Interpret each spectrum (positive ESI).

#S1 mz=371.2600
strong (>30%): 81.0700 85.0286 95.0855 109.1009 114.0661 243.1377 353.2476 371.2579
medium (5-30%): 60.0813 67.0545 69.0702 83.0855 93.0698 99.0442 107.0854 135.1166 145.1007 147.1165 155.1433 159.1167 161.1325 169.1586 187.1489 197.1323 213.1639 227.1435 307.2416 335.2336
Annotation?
Tentatively 3-alpha-7-beta-12-keto, CC(CCC(=O)O)C1CCC2C3C(O)CC4CC(O)CCC4(C)C3CC(=O)C12C or a related isomer (C24H38O5, [M+H-2H2O]+). Class: Steroids and steroid derivatives. Retention time: 4.6 min.
Structure candidates, most likely first: 3-alpha-7-beta-12-keto, CC(CCC(=O)O)C1CCC2C3C(O)CC4CC(O)CCC4(C)C3CC(=O)C12C as [M+H-2H2O]+ (38%) | 9(11),(5beta)-Cholenic acid-3alpha-ol-12-one, CC(CCC(=O)O)C1CCC2C3CCC4CC(O)CCC4(C)C3=CC(=O)C12C as [M+H-H2O]+ (7%) | CC(CCC(=O)O)C1CCC2C3CCC4CC(O)CCC4(C)C3C(O)C(=O)C12C as [M+H-2H2O]+ (6%) | other (49%)
Assigned peaks: m/z 67.0545 C5H7+ | m/z 69.0702 C5H9+ | m/z 81.0700 C6H9+ | m/z 83.0855 C6H11+ | m/z 85.0286 C4H5O2+ | m/z 93.0698 C7H9+ | m/z 95.0855 C7H11+ | m/z 99.0442 C5H7O2+ | m/z 107.0854 C8H11+ | m/z 109.1009 C8H13+ | m/z 135.1166 C10H15+ | m/z 145.1007 C11H13+ | m/z 147.1165 C11H15+ | m/z 155.1433 C10H19O+ | m/z 159.1167 C12H15+ | m/z 161.1325 C12H17+ | m/z 169.1586 C11H21O+ | m/z 187.1489 C14H19+ | m/z 197.1323 C15H17+ | m/z 213.1639 C16H21+ | m/z 227.1435 C16H19O+ | m/z 243.1377 C16H19O2+ | m/z 307.2416 C23H31+ | m/z 353.2476 C24H33O2+ | m/z 371.2579 C24H35O3+ precursor

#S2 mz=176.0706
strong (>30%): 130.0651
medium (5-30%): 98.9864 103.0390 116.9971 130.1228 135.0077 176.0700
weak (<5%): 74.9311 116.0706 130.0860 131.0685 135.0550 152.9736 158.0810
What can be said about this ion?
[M+H]+ of C10H9NO2; best candidate, uncertain: Indole-3-acetic acid, O=C(O)Cc1c[nH]c2ccccc12. Retention time: 4.7 min.
Structure candidates for C10H9NO2 [M+H]+, most likely first: Indole-3-acetic acid, O=C(O)Cc1c[nH]c2ccccc12 (55%) | other (45%)
Assigned peaks: m/z 130.0651 C9H8N+ | m/z 176.0700 C10H10NO2+ precursor

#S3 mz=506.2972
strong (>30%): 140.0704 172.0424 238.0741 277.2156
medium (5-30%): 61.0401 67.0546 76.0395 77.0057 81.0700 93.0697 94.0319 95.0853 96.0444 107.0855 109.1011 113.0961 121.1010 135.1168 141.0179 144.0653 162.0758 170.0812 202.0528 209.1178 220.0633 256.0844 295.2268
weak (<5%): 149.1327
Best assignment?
Tentative composition C24H44NO10+. This scan alone may not settle the call. Retention time: 4.7 min.
Assigned peaks: m/z 67.0546 C5H7+ | m/z 81.0700 C6H9+ | m/z 93.0697 C7H9+ | m/z 95.0853 C7H11+ | m/z 107.0855 C8H11+ | m/z 109.1011 C8H13+ | m/z 113.0961 C7H13O+ | m/z 121.1010 C9H13+ | m/z 135.1168 C10H15+ | m/z 141.0179 C6H5O4+ | m/z 149.1327 C11H17+ | m/z 162.0758 C6H12NO4+ | m/z 170.0812 C8H12NO3+ | m/z 209.1178 C12H17O3+ | m/z 277.2156 C18H29O2+ | m/z 295.2268 C18H31O3+

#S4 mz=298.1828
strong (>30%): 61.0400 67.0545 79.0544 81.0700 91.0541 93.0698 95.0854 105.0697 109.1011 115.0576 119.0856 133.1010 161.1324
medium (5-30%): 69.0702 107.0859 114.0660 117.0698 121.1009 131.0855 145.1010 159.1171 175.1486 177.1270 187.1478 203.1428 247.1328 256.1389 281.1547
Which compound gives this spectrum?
Tentative composition C16H28NO2S+. Another ion of the same compound would help confirm this. Retention time: 4.6 min.
Assigned peaks: m/z 67.0545 C5H7+ | m/z 69.0702 C5H9+ | m/z 79.0544 C6H7+ | m/z 81.0700 C6H9+ | m/z 91.0541 C7H7+ | m/z 93.0698 C7H9+ | m/z 95.0854 C7H11+ | m/z 105.0697 C8H9+ | m/z 107.0859 C8H11+ | m/z 109.1011 C8H13+ | m/z 115.0576 C6H11S+ | m/z 117.0698 C9H9+ | m/z 119.0856 C9H11+ | m/z 121.1009 C9H13+ | m/z 131.0855 C10H11+ | m/z 133.1010 C10H13+ | m/z 145.1010 C11H13+ | m/z 159.1171 C12H15+ | m/z 161.1324 C12H17+ | m/z 175.1486 C13H19+ | m/z 177.1270 C12H17O+ | m/z 187.1478 C14H19+ | m/z 203.1428 C14H19O+

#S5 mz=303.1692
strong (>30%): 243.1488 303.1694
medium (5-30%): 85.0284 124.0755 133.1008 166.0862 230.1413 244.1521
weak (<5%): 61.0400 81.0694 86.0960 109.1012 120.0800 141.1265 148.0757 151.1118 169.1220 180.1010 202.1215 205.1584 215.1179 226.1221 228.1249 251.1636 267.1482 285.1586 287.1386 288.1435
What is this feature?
Likely formula C17H22N2O3 ([M+H]+, ion C17H23N2O3+). Class: Tetrapyrroles and derivatives. This scan alone may not settle the call. Retention time: 4.6 min.
Structure candidates for C17H22N2O3 [M+H]+, most likely first: CCC1=C(C)C(=O)NC1=Cc1[nH]c(C)c(CCC(=O)O)c1C (24%) | CCC1=C(CC)C(=Cc2[nH]cc(CCC(=O)O)c2C)NC1=O (4%) | CCC1=C(C)C(=O)NC1=Cc1cc(C)c(CCCC(=O)O)[nH]1 (4%) | other (68%)
Assigned peaks: m/z 85.0284 C4H5O2+ | m/z 109.1012 C8H13+ | m/z 124.0755 C7H10NO+ | m/z 133.1008 C10H13+ | m/z 148.0757 C9H10NO+ | m/z 166.0862 C9H12NO2+ | m/z 169.1220 C10H17O2+ | m/z 243.1488 C15H19N2O+ | m/z 285.1586 C17H21N2O2+ | m/z 287.1386 C16H19N2O3+ | m/z 303.1694 C17H23N2O3+ precursor

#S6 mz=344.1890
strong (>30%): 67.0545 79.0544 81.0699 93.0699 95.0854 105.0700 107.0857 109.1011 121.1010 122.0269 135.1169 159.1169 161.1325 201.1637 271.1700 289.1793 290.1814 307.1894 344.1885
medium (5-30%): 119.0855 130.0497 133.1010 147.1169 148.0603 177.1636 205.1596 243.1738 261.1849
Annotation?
The ion is C17H30NO4S+. Class: Carboxylic acids and derivatives. This scan alone may not settle the call. Retention time: 4.6 min.
Assigned peaks: m/z 67.0545 C5H7+ | m/z 79.0544 C6H7+ | m/z 81.0699 C6H9+ | m/z 93.0699 C7H9+ | m/z 95.0854 C7H11+ | m/z 105.0700 C8H9+ | m/z 107.0857 C8H11+ | m/z 109.1011 C8H13+ | m/z 119.0855 C9H11+ | m/z 121.1010 C9H13+ | m/z 122.0269 C3H8NO2S+ | m/z 130.0497 C5H8NO3+ | m/z 133.1010 C10H13+ | m/z 135.1169 C10H15+ | m/z 147.1169 C11H15+ | m/z 148.0603 C5H10NO4+ | m/z 159.1169 C12H15+ | m/z 161.1325 C12H17+ | m/z 177.1636 C13H21+ | m/z 201.1637 C15H21+ | m/z 205.1596 C14H21O+ | m/z 243.1738 C17H23O+ | m/z 261.1849 C17H25O2+ | m/z 344.1885 C17H30NO4S+ precursor

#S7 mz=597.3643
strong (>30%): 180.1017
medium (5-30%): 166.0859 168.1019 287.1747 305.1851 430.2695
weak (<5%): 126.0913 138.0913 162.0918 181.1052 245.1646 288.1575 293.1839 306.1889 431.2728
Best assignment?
[M+H]+ of C33H48N4O6; best candidate, uncertain: Stercobilinogen, CCC1C(=O)NC(Cc2[nH]c(Cc3[nH]c(CC4NC(=O)C(C)C4CC)c(C)c3CCC(=O)O)c(CCC(=O)O)c2C)C1C. Class: Tetrapyrroles and derivatives. Retention time: 4.6 min.
Structure candidates for C33H48N4O6 [M+H]+, most likely first: Stercobilinogen, CCC1C(=O)NC(Cc2[nH]c(Cc3[nH]c(CC4NC(=O)C(C)C4CC)c(C)c3CCC(=O)O)c(CCC(=O)O)c2C)C1C (60%) | other (40%)
Assigned peaks: m/z 138.0913 C8H12NO+ | m/z 166.0859 C9H12NO2+ | m/z 168.1019 C9H14NO2+ | m/z 180.1017 C10H14NO2+ | m/z 287.1747 C17H23N2O2+ | m/z 305.1851 C17H25N2O3+ | m/z 430.2695 C24H36N3O4+

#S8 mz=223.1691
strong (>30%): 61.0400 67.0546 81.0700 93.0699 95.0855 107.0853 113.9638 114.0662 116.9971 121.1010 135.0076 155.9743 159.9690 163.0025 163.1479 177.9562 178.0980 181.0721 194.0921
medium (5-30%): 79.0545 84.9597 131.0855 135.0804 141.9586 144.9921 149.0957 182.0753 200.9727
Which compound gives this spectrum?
Tentative composition C14H23O2+. Much of the strong signal is not assigned to this ion. Retention time: 4.6 min.

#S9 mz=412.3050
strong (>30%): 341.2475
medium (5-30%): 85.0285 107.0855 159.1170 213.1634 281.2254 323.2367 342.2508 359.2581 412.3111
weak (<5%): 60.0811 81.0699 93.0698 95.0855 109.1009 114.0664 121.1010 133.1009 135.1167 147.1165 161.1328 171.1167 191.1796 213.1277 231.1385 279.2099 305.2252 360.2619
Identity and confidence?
[M+NH4]+ of C23H38O5; best candidate, uncertain: Norcholic acid, CC(CC(=O)O)C1CCC2C3C(O)CC4CC(O)CCC4(C)C3CC(O)C12C. Retention time: 4.6 min.
Structure candidates for C23H38O5 [M+NH4]+, most likely first: Norcholic acid, CC(CC(=O)O)C1CCC2C3C(O)CC4CC(O)CCC4(C)C3CC(O)C12C (53%) | CC(CCC(=O)O)C1CCC2C1C(O)CC1C2C(O)CC2CC(O)CCC21C (8%) | CC(CCC(=O)O)C1CCC2C3C(O)CC4CC(O)CCC4C3CC(O)C12C (5%) | Noravicholic acid, CC(CC(=O)O)C1C(O)CC2C3C(O)CC4CC(O)CCC4(C)C3CCC21C (4%) | CC(CCC(=O)O)C1C(O)CC2C1CCC1C2C(O)CC2CC(O)CCC21C (4%) | other (26%)
Assigned peaks: m/z 85.0285 C4H5O2+ | m/z 93.0698 C7H9+ | m/z 107.0855 C8H11+ | m/z 159.1170 C12H15+ | m/z 171.1167 C13H15+ | m/z 213.1277 C15H17O+ | m/z 213.1634 C16H21+ | m/z 281.2254 C21H29+ | m/z 323.2367 C23H31O+ | m/z 341.2475 C23H33O2+ | m/z 359.2581 C23H35O3+

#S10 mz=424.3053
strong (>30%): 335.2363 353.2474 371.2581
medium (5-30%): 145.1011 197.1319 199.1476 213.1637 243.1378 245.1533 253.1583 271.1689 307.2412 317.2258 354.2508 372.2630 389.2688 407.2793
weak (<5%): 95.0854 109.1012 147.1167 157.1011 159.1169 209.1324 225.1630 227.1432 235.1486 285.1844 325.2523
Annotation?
[M+NH4]+ of C24H38O5, probably 3-alpha-7-beta-12-keto, CC(CCC(=O)O)C1CCC2C3C(O)CC4CC(O)CCC4(C)C3CC(=O)C12C. Class: Steroids and steroid derivatives. Retention time: 4.6 min.
Structure candidates for C24H38O5 [M+NH4]+, most likely first: 3-alpha-7-beta-12-keto, CC(CCC(=O)O)C1CCC2C3C(O)CC4CC(O)CCC4(C)C3CC(=O)C12C (81%) | other (19%)
Assigned peaks: m/z 145.1011 C11H13+ | m/z 147.1167 C11H15+ | m/z 159.1169 C12H15+ | m/z 197.1319 C15H17+ | m/z 199.1476 C15H19+ | m/z 213.1637 C16H21+ | m/z 225.1630 C17H21+ | m/z 307.2412 C23H31+ | m/z 325.2523 C23H33O+ | m/z 335.2363 C24H31O+ | m/z 353.2474 C24H33O2+ | m/z 371.2581 C24H35O3+ | m/z 389.2688 C24H37O4+ | m/z 407.2793 C24H39O5+

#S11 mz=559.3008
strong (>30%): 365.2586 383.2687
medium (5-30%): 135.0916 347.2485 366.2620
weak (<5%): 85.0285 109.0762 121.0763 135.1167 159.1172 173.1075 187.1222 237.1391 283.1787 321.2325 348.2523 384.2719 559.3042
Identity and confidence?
Tentative composition C30H43N2O8+. Retention time: 4.7 min.
Assigned peaks: m/z 135.0916 C8H11N2+ | m/z 347.2485 C24H31N2+ | m/z 365.2586 C24H33N2O+ | m/z 383.2687 C24H35N2O2+ | m/z 559.3042 C30H43N2O8+ precursor

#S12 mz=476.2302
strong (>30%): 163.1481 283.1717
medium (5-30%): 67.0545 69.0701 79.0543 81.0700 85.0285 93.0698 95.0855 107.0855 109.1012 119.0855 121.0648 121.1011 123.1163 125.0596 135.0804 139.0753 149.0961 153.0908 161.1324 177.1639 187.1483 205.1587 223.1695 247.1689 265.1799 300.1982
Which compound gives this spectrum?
Neutral losses: C6H8O6 to 300.1982. Small ions: 163.1481 C12H19+, 161.1324 C12H17+, 149.0961 C10H13O+, 135.0804 C9H11O+, 125.0596 C7H9O2+, 123.1163 C9H15+, 121.1011 C9H13+, 121.0648 C8H9O+, 119.0855 C9H11+, 109.1012 C8H13+, 107.0855 C8H11+, 95.0855 C7H11+, 93.0698 C7H9+, 85.0285 C4H5O2+, 81.0700 C6H9+, 79.0543 C6H7+, 69.0701 C5H9+, 67.0545 C5H7+. Tentative formulas, best first: C22H38NO8S+ 0.49. Retention time: 4.6 min.

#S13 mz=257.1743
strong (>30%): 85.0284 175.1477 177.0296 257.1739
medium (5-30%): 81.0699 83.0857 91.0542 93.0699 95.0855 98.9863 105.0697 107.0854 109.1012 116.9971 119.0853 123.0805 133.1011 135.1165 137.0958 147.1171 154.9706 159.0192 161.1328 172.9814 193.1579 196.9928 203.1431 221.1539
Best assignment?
Likely formula C14H24O4 ([M+H]+, ion C14H25O4+). Class: Fatty Acyls. Retention time: 4.7 min.
Assigned peaks: m/z 81.0699 C6H9+ | m/z 83.0857 C6H11+ | m/z 85.0284 C4H5O2+ | m/z 91.0542 C7H7+ | m/z 93.0699 C7H9+ | m/z 95.0855 C7H11+ | m/z 105.0697 C8H9+ | m/z 107.0854 C8H11+ | m/z 109.1012 C8H13+ | m/z 119.0853 C9H11+ | m/z 123.0805 C8H11O+ | m/z 133.1011 C10H13+ | m/z 135.1165 C10H15+ | m/z 137.0958 C9H13O+ | m/z 147.1171 C11H15+ | m/z 161.1328 C12H17+ | m/z 175.1477 C13H19+ | m/z 193.1579 C13H21O+ | m/z 203.1431 C14H19O+ | m/z 221.1539 C14H21O2+ | m/z 257.1739 C14H25O4+ precursor

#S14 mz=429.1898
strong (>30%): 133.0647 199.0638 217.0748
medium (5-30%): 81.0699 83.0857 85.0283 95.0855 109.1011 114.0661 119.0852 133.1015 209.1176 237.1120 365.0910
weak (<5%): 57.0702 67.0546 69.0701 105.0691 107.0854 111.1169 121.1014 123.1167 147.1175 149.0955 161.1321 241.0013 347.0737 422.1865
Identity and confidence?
Tentative composition C24H29O7+. Retention time: 4.7 min.
Assigned peaks: m/z 67.0546 C5H7+ | m/z 81.0699 C6H9+ | m/z 83.0857 C6H11+ | m/z 85.0283 C4H5O2+ | m/z 95.0855 C7H11+ | m/z 105.0691 C8H9+ | m/z 109.1011 C8H13+ | m/z 119.0852 C9H11+ | m/z 121.1014 C9H13+ | m/z 123.1167 C9H15+ | m/z 133.0647 C9H9O+ | m/z 133.1015 C10H13+ | m/z 209.1176 C12H17O3+ | m/z 237.1120 C13H17O4+

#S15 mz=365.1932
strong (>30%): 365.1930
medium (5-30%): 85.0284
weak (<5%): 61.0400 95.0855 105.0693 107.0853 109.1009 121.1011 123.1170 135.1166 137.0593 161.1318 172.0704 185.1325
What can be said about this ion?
Likely formula C18H30O6 ([M+Na]+, ion C18H30NaO6+). This scan alone may not settle the call. Retention time: 4.6 min.
Assigned peaks: m/z 85.0284 C4H5O2+ | m/z 95.0855 C7H11+ | m/z 105.0693 C8H9+ | m/z 107.0853 C8H11+ | m/z 109.1009 C8H13+ | m/z 121.1011 C9H13+ | m/z 123.1170 C9H15+ | m/z 135.1166 C10H15+ | m/z 137.0593 C8H9O2+ | m/z 161.1318 C12H17+ | m/z 185.1325 C14H17+ | m/z 365.1930 C18H30NaO6+ precursor

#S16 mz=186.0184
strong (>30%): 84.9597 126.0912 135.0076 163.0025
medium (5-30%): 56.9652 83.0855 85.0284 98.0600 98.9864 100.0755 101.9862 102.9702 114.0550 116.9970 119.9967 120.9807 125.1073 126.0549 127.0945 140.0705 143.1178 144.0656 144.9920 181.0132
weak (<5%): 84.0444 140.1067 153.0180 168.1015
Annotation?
Unknown. Retention time: 4.6 min.

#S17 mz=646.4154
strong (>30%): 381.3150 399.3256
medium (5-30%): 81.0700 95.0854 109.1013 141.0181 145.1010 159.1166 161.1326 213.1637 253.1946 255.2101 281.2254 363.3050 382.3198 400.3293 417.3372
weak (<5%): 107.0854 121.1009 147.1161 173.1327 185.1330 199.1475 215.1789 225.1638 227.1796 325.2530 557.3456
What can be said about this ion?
Likely formula C33H56O11 ([M+NH4]+, ion C33H60NO11+). Retention time: 4.7 min.

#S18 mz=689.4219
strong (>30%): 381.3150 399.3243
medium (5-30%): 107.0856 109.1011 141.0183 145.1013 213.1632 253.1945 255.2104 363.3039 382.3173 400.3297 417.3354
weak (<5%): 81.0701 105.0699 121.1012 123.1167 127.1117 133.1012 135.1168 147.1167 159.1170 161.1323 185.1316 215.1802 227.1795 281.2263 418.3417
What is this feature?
Small ions: 145.1013 C11H13+, 141.0183 C6H5O4+, 109.1011 C8H13+, 107.0856 C8H11+. Tentative formulas, best first: C37H62NaO10+ 0.14. Retention time: 4.7 min.

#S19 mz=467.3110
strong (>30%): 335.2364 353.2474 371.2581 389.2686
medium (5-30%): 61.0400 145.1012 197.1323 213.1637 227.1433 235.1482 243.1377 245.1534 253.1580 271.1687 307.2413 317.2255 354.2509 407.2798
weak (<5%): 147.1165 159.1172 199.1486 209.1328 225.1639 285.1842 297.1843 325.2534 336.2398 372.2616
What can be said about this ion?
Tentative formulas, best first: C25H43N2O6+ 0.71. Under C25H43N2O6+: peaks explained: 407.2798 C24H39O5+, 389.2686 C24H37O4+, 371.2581 C24H35O3+, 353.2474 C24H33O2+, 335.2364 C24H31O+, 317.2255 C24H29+, 307.2413 C23H31+, 253.1580 C18H21O+, 245.1534 C16H21O2+, 243.1377 C16H19O2+, 235.1482 C18H19+, 227.1433 C16H19O+, 225.1639 C17H21+, 213.1637 C16H21+, 209.1328 C16H17+, 199.1486 C15H19+, 197.1323 C15H17+, 159.1172 C12H15+, 147.1165 C11H15+, 145.1012 C11H13+. Retention time: 4.6 min.

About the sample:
Sample origin: Homo sapiens
Instrument: Q Exactive
Preparation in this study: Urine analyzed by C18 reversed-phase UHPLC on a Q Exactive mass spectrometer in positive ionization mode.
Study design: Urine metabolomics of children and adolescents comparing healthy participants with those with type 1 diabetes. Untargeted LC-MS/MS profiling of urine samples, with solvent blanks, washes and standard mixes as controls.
Clinical group: type 1 diabetes
Material: urine
Method: C18 RP-UHPLC positive mode, Q Exactive
Study: SEED Grants - - Urine
